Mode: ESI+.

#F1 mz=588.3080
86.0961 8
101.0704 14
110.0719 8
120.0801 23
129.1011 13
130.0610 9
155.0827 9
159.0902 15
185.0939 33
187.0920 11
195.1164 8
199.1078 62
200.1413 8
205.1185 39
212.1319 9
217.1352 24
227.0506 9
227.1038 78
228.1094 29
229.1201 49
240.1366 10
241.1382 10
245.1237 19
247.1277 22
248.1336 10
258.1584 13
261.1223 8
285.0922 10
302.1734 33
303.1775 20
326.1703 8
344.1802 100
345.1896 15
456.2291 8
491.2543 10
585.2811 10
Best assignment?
Small ions: 120.0801 C8H10N+, 101.0704 C4H9N2O+, 86.0961 C5H12N+. RT 2.7 min.

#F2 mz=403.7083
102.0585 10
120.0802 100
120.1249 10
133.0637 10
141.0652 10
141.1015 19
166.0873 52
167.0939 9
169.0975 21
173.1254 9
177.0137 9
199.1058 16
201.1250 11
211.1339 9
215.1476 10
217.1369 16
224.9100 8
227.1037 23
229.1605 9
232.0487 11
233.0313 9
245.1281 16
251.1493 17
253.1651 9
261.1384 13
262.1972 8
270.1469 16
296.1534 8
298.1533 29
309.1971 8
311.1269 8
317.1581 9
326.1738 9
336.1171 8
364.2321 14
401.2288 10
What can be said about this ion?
Small ions: 141.0652 C6H9N2O2+, 120.0802 C8H10N+. RT 3.1 min.

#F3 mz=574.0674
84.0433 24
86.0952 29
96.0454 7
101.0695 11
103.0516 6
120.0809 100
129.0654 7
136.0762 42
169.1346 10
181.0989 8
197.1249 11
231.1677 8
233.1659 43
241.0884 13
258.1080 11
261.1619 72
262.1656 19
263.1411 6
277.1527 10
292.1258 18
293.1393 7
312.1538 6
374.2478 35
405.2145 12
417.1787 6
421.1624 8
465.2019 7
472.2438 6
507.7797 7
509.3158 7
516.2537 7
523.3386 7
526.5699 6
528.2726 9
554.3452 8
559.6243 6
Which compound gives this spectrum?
Small ions: 136.0762 C8H10NO+, 129.0654 C5H9N2O2+, 120.0809 C8H10N+, 84.0433 C4H6NO+. RT 3.8 min.

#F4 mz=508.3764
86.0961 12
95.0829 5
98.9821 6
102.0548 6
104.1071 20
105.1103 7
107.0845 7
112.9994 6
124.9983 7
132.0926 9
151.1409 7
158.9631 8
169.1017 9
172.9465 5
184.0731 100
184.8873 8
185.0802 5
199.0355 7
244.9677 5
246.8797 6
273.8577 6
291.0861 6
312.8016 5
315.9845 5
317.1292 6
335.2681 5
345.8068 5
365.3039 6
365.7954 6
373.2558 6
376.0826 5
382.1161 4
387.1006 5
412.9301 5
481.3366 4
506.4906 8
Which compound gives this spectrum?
Ion C26H55NO6P+, likely [M+H]+ of C26H54NO6P; structure open. RT 6.4 min.

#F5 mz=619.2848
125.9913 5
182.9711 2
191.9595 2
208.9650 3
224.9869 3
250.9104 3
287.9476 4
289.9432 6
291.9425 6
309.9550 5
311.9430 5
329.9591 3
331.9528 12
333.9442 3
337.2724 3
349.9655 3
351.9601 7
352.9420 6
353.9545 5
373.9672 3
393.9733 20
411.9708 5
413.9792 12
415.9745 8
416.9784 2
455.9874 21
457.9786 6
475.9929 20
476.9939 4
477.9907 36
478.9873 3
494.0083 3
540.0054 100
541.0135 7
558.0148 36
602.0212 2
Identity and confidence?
Tentative composition C27H49NaO12P+. This ion alone may not settle the call. Much of the strong signal is not assigned to this ion. RT 6.4 min.

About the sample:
Sample origin: Fusobacterium nucleatum
Instrument: maXis
Strain: Fusobacterium nucleatum subsp. polymorphum F0401
Time: 72 h anaerobic incubation
Material: bacterial culture
Medium: fecal culture medium with bile salts
Method: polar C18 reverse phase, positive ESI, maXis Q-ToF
Extract: methanol
Data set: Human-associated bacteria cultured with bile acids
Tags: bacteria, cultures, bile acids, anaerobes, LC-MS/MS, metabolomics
